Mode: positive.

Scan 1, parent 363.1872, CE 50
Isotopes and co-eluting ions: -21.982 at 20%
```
84.0809 -> 83 "C5H10N+"
101.8692 -> 28
129.1021 -> 100 "C6H13N2O+"
130.0862 -> 30 "C6H12NO2+"
```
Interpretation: Likely formula C14H26N4O7 ([M+H]+, ion C14H27N4O7+). A better scan would help confirm this. (p = 0.89). Eluted at 14.8 min.

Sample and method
Source: Escherichia coli
Instrument: Thermo Orbitrap Exploris 240
Material: culture supernatant
Dose: 4x MIC
Time: 0 h
Strain: clinical isolate
Study: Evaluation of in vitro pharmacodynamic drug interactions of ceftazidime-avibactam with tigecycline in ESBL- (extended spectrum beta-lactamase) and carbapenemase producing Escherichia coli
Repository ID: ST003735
